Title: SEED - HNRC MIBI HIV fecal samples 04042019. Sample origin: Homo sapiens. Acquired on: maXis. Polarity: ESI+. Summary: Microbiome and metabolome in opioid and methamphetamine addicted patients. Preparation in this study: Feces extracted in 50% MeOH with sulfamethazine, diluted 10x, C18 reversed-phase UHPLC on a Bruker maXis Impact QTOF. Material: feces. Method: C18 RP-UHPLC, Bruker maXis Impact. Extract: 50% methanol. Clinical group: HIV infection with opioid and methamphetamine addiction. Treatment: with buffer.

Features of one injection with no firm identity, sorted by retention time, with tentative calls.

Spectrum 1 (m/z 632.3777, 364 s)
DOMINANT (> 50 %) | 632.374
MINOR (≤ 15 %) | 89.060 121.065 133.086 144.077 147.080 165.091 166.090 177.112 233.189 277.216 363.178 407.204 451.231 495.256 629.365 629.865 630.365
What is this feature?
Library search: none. Formula: undetermined. Low-mass fragments fit 89.060 C4H9O2+.

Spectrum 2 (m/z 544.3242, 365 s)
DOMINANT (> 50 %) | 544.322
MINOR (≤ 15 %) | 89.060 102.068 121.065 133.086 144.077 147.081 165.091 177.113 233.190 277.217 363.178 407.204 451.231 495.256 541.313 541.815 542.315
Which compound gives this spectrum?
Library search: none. Ranked ion formulas (unconfirmed): C31H46NO7+ (75% of fragment height). Low-mass fragments fit 89.060 C4H9O2+.

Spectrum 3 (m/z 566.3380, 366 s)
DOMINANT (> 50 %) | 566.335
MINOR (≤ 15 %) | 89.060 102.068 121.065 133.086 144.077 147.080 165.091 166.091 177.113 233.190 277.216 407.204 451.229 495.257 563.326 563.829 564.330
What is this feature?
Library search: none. Formula: undetermined. Low-mass fragments fit 89.060 C4H9O2+.

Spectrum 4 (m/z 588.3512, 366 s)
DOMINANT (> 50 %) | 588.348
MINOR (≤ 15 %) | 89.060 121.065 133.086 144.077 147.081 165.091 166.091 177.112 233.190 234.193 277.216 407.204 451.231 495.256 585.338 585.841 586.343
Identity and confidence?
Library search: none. Formula: undetermined. Low-mass fragments fit 89.060 C4H9O2+.

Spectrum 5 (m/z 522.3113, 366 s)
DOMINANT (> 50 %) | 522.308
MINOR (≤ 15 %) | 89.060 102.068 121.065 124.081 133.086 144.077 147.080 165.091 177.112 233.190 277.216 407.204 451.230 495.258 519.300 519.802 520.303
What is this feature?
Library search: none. Formula: undetermined. Low-mass fragments fit 89.060 C4H9O2+.

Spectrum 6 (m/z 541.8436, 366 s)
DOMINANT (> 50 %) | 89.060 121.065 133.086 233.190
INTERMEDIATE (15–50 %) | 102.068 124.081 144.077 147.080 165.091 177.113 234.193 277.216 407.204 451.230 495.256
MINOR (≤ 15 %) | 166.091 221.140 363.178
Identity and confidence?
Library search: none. Formula: undetermined. Low-mass fragments fit 89.060 C4H9O2+.

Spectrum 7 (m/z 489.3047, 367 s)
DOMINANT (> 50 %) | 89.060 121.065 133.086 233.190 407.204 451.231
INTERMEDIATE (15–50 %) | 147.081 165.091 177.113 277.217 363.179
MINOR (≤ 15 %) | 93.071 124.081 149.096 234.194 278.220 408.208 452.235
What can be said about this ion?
Best ion formula, uncertain: C25H45O9+. This spectrum alone may not be enough to confirm it.

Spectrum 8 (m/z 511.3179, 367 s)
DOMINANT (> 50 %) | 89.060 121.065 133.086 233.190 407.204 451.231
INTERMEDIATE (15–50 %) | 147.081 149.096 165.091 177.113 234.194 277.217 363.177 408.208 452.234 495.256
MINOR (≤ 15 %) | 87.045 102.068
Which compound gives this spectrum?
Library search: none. Formula: undetermined. Low-mass fragments fit 89.060 C4H9O2+, 87.045 C4H7O2+.

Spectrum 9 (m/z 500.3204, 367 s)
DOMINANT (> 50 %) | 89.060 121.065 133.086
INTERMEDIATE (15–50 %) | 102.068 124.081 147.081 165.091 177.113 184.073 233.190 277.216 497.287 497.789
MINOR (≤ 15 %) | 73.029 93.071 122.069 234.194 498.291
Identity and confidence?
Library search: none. Ranked ion formulas (unconfirmed): C26H46NO8+ (73% of fragment height). Low-mass fragments fit 93.071 C7H9+, 89.060 C4H9O2+, 73.029 C3H5O2+.

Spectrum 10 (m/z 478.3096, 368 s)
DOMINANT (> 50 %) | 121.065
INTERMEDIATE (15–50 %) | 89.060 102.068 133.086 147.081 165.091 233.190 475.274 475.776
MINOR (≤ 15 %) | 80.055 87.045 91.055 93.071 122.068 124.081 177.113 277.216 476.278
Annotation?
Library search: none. Formula: undetermined. Low-mass fragments fit 93.071 C7H9+, 89.060 C4H9O2+, 87.045 C4H7O2+.

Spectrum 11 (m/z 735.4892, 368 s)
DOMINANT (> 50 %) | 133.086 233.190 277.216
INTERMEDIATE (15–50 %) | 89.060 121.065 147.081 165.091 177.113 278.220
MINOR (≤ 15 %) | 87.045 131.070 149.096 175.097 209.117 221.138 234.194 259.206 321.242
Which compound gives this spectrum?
Main product ions: 277.216 C18H29O2+, 233.190 C16H25O+, 177.113 C8H17O4+, 165.091 C10H13O2+, 147.081 C10H11O+, 89.060 C4H9O2+. Tentatively CCCCCCCCc1ccc(OCCOCCOCCOCCOCCOCCOCCOCCOCCOCCOCCOCCO)cc1 or a related isomer (C38H70O13, [M+H]+).
Chance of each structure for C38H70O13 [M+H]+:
  CC(C)(C)CC(C)(C)c1ccc(OCCOCCOCCOCCOCCOCCOCCOCCOCCOCCOCCOCCO)cc1, p=0.30
  CCCCCCCCc1ccc(OCCOCCOCCOCCOCCOCCOCCOCCOCCOCCOCCOCCO)cc1, p=0.16
  not listed, p=0.54

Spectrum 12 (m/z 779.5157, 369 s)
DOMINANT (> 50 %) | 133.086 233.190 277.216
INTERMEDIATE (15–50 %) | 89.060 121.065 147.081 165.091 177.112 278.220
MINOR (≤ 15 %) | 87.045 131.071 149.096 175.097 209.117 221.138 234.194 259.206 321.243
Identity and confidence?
Assigned ions: 277.216 C18H29O2+, 233.190 C16H25O+, 177.112 C8H17O4+, 165.091 C10H13O2+, 147.081 C10H11O+, 89.060 C4H9O2+. Best ion formula, uncertain: C40H75O14+.

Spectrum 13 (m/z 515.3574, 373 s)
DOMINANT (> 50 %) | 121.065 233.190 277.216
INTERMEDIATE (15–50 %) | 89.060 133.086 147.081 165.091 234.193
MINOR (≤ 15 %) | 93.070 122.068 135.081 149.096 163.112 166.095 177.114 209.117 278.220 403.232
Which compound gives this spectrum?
Main product ions: 277.216 C18H29O2+, 233.190 C16H25O+, 121.065 C8H9O+. [M+H]+ of C28H50O8; best candidate, uncertain: CC(C)(C)CC(C)(C)c1ccc(OCCOCCOCCOCCOCCOCCOCCO)cc1.
Chance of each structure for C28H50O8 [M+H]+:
  CC(C)(C)CC(C)(C)c1ccc(OCCOCCOCCOCCOCCOCCOCCO)cc1, p=0.65
  CCCCCCCCc1ccc(OCCOCCOCCOCCOCCOCCOCCO)cc1, p=0.03
  not listed, p=0.32

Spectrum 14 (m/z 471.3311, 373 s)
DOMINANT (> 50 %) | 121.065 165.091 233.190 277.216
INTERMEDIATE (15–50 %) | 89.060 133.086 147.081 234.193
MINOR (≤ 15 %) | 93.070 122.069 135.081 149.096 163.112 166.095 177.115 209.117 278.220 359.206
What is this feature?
Peaks explained: 277.216 C18H29O2+, 233.190 C16H25O+, 209.117 C12H17O3+, 165.091 C10H13O2+, 147.081 C10H11O+, 121.065 C8H9O+. [M+H]+ of C26H46O7; best candidate, uncertain: CC(C)(C)CC(C)(C)c1ccc(OCCOCCOCCOCCOCCOCCO)cc1. Class: Benzene and substituted derivatives.
Chance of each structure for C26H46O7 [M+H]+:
  CC(C)(C)CC(C)(C)c1ccc(OCCOCCOCCOCCOCCOCCO)cc1, p=0.64
  not listed, p=0.36

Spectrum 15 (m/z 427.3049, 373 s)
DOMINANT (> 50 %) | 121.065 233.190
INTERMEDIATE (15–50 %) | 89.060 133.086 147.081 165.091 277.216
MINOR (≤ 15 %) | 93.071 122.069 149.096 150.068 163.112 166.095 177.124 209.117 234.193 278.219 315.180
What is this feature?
Fragments: 233.190 C16H25O+, 121.065 C8H9O+. [M+H]+ of C24H42O6, probably CC(C)(C)CC(C)(C)c1ccc(OCCOCCOCCOCCOCCO)cc1.
Chance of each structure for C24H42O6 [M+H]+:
  CC(C)(C)CC(C)(C)c1ccc(OCCOCCOCCOCCOCCO)cc1, p=0.72
  CCCCCC(C)(C)c1ccc(OCCOCCOCCOCCOCCO)cc1, p=0.03
  not listed, p=0.25

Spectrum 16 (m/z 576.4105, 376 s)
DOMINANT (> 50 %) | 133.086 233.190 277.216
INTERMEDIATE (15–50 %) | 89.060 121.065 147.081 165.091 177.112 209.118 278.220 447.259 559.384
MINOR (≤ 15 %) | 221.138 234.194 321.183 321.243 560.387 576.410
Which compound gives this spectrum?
[M+NH4]+ of C30H54O9; best candidate, uncertain: Anapoe-X-114, CC(C)(C)CC(C)(C)c1ccc(OCCOCCOCCOCCOCCOCCOCCOCCO)cc1.
Chance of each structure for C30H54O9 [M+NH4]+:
  Anapoe-X-114, CC(C)(C)CC(C)(C)c1ccc(OCCOCCOCCOCCOCCOCCOCCOCCO)cc1, p=0.59
  not listed, p=0.41

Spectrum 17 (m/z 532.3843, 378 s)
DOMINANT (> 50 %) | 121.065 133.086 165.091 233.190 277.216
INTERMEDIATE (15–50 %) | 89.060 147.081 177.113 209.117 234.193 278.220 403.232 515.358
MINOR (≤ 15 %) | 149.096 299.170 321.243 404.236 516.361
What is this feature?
Peaks explained: 277.216 C18H29O2+, 233.190 C16H25O+, 165.091 C10H13O2+, 121.065 C8H9O+. [M+NH4]+ of C28H50O8, probably CC(C)(C)CC(C)(C)c1ccc(OCCOCCOCCOCCOCCOCCOCCO)cc1.
Chance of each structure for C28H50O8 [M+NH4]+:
  CC(C)(C)CC(C)(C)c1ccc(OCCOCCOCCOCCOCCOCCOCCO)cc1, p=0.76
  not listed, p=0.24

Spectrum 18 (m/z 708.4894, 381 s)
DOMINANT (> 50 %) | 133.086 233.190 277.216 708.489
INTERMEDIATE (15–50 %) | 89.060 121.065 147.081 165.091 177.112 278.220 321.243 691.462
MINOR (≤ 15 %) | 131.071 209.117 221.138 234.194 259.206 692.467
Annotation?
Assigned ions: 277.216 C18H29O2+, 233.190 C16H25O+, 177.112 C8H17O4+, 89.060 C4H9O2+. Ion C36H70NO12+, likely [M+NH4]+ of C36H66O12; structure open.
Chance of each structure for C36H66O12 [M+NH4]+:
  Octoxynol-11, CC(C)(C)CC(C)(C)c1ccc(OCCOCCOCCOCCOCCOCCOCCOCCOCCOCCOCCO)cc1, p=0.41
  CCCCCCCCc1ccc(OCCOCCOCCOCCOCCOCCOCCOCCOCCOCCOCCO)cc1, p=0.20
  not listed, p=0.39

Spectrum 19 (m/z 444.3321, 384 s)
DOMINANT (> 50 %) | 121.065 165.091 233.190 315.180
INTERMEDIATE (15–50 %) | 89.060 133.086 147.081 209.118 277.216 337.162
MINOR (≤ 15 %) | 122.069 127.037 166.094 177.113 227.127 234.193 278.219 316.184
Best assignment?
Assigned ions: 315.180 C16H27O6+, 233.190 C16H25O+, 165.091 C10H13O2+, 121.065 C8H9O+. [M+NH4]+ of C24H42O6; best candidate, uncertain: CC(C)(C)CC(C)(C)c1ccc(OCCOCCOCCOCCOCCO)cc1. Class: Benzene and substituted derivatives.
Chance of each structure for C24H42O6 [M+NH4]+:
  CC(C)(C)CC(C)(C)c1ccc(OCCOCCOCCOCCOCCO)cc1, p=0.68
  CCCCCC(C)(C)c1ccc(OCCOCCOCCOCCOCCO)cc1, p=0.04
  not listed, p=0.28

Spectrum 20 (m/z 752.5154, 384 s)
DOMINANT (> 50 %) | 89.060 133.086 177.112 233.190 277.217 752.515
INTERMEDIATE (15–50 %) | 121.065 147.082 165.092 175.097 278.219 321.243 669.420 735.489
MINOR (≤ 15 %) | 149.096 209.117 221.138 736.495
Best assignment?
Fragment formulas: 277.217 C18H29O2+, 233.190 C16H25O+, 177.112 C8H17O4+, 89.060 C4H9O2+. Tentatively CC(C)(C)CC(C)(C)c1ccc(OCCOCCOCCOCCOCCOCCOCCOCCOCCOCCOCCOCCO)cc1 or a related isomer (C38H70O13, [M+NH4]+).
Chance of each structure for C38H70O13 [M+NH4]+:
  CC(C)(C)CC(C)(C)c1ccc(OCCOCCOCCOCCOCCOCCOCCOCCOCCOCCOCCOCCO)cc1, p=0.30
  CCCCCCCCc1ccc(OCCOCCOCCOCCOCCOCCOCCOCCOCCOCCOCCOCCO)cc1, p=0.12
  not listed, p=0.58

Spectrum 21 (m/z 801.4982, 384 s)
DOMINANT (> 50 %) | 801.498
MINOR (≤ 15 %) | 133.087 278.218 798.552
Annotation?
Ion formula C40H74NaO14+; adduct and structure open. This ion alone may not settle the call.

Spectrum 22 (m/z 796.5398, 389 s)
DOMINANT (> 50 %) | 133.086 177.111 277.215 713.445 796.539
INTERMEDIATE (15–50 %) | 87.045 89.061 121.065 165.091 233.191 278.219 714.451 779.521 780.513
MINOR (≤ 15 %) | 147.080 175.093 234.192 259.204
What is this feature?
Peaks explained: 277.215 C18H29O2+, 177.111 C8H17O4+, 89.061 C4H9O2+. Tentatively Triton X-100.13, CC(C)(C)CC(C)(C)c1ccc(OCCOCCOCCOCCOCCOCCOCCOCCOCCOCCOCCOCCOCCO)cc1 or a related isomer (C40H74O14, [M+NH4]+).
Chance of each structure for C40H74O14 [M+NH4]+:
  Triton X-100.13, CC(C)(C)CC(C)(C)c1ccc(OCCOCCOCCOCCOCCOCCOCCOCCOCCOCCOCCOCCOCCO)cc1, p=0.32
  CCCCCCCCc1ccc(OCCOCCOCCOCCOCCOCCOCCOCCOCCOCCOCCOCCOCCO)cc1, p=0.11
  not listed, p=0.57

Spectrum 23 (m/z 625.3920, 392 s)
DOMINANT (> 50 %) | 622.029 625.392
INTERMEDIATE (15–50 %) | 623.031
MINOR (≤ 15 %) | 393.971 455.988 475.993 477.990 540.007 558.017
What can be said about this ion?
Ion formula C32H58NaO10+; adduct and structure open. This ion alone may not settle the call. Some main peaks are unassigned, so the spectrum may be mixed.

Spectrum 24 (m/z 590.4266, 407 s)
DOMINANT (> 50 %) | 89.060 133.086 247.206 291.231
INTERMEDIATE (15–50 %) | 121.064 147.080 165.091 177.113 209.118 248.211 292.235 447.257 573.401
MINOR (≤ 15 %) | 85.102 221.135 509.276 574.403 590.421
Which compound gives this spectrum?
Fragments: 291.231 C19H31O2+, 247.206 C17H27O+. Tentatively CCCCCCCCCc1ccc(OCCOCCOCCOCCOCCOCCOCCOCCO)cc1 or a related isomer (C31H56O9, [M+NH4]+).
Chance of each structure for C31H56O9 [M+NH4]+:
  CCCCCCCCCc1ccc(OCCOCCOCCOCCOCCOCCOCCOCCO)cc1, p=0.30
  CCCCCCC(C)(C)c1ccc(OCCOCCOCCOCCOCCOCCOCCOCCO)cc1, p=0.20
  not listed, p=0.50

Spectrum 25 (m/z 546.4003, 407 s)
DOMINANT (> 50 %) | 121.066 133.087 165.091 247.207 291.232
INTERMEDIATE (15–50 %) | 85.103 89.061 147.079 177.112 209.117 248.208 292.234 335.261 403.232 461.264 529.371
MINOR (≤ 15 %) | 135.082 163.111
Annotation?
Fragments: 291.232 C19H31O2+, 247.207 C17H27O+, 165.091 C10H13O2+. Tentatively CCCCCCCCCc1ccc(OCCOCCOCCOCCOCCOCCOCCO)cc1 or a related isomer (C29H52O8, [M+NH4]+).
Chance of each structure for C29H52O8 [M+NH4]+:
  CCCCCCCCCc1ccc(OCCOCCOCCOCCOCCOCCOCCO)cc1, p=0.21
  CCCCCCC(C)(C)c1ccc(OCCOCCOCCOCCOCCOCCOCCO)cc1, p=0.17
  not listed, p=0.62
